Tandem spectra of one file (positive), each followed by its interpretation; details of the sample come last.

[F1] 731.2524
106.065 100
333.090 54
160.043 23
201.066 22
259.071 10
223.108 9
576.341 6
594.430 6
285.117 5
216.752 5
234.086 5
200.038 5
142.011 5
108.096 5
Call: Ion C33H43N6O9S2+, likely [M+H]+ of C33H42N6O9S2; structure open. Class: Carboxylic acids and derivatives. Observed at 4.1 min.
Candidates for C33H42N6O9S2 [M+H]+, with the chance of each: COC(=O)C(NC(=O)C(NC(=O)C(NC(=O)C(N)c1ccccc1)C1NC(C(=O)O)C(C)(C)S1)c1ccccc1)C1NC(C(=O)O)C(C)(C)S1 (in silico) (0.15); none of these (0.85)

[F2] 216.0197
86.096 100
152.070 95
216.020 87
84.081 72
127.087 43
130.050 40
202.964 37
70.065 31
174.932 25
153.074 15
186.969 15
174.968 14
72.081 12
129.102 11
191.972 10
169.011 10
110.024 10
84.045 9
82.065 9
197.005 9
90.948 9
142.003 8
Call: No annotation. Observed at 0.8 min.

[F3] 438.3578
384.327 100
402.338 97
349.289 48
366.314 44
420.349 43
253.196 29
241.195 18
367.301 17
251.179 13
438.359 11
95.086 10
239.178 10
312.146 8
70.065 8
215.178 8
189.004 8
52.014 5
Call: Losses from the precursor: 3 H2O to 384.327. Ion C26H48NO4+, likely [M+H]+ of C26H47NO4; structure open. Observed at 4.4 min.

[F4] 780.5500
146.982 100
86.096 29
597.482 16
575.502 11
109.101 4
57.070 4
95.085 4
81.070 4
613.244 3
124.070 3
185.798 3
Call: Ion C42H80NNaO8P+, likely [M+Na]+ of C42H80NO8P; structure open. Observed at 11.9 min.

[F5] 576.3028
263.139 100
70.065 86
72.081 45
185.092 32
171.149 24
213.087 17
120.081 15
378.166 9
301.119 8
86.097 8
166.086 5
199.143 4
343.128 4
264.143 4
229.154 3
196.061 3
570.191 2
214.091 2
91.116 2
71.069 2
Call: Fragments with one fitting formula: 171.149 C9H19N2O+, 120.081 C8H10N+, 86.097 C5H12N+, 72.081 C4H10N+, 70.065 C4H8N+. Commonly read as 120.081 (phenylalanine immonium), 70.065 (proline immonium), though other structures fit. Ranked ion formulas (unconfirmed): C28H42N5O8+ 0.12. Observed at 3.5 min.

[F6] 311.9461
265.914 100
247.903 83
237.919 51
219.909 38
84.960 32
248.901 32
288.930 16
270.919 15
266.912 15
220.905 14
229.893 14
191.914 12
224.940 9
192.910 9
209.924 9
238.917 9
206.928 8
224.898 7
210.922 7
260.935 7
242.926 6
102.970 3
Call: Reads as inorganic or metal-containing ion. Observed at 12.1 min.

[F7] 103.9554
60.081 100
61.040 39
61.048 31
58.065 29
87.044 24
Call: Unassigned. Observed at 8.3 min.

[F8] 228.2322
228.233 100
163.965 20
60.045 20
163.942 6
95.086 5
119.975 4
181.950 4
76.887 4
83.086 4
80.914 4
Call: Ion C14H30NO+, likely [M+H]+ of C14H29NO; structure open. Observed at 7.4 min.

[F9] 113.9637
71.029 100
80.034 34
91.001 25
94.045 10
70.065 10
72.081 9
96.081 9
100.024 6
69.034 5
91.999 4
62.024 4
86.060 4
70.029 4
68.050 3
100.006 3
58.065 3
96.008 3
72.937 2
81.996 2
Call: No confident match or formula. Observed at 6.1 min.

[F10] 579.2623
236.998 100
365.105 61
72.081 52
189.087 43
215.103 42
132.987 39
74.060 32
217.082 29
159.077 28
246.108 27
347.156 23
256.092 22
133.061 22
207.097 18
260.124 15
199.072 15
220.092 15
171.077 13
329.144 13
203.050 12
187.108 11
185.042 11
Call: Ion C22H39N6O12+, likely [M+H]+ of C22H38N6O12; structure open. Observed at 0.7 min.

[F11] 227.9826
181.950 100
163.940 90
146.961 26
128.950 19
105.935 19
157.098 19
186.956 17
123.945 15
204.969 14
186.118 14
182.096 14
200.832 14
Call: Reads as inorganic or metal-containing ion. Observed at 3.9 min.

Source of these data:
Source given for the study: Mammalia
Instrument: Q Exactive
Sample: extract: 50% methanol; method: LC-MS/MS, Q Exactive, DDA; material: in vitro digested food
Dataset: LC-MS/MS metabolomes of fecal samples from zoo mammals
Keywords: Feces
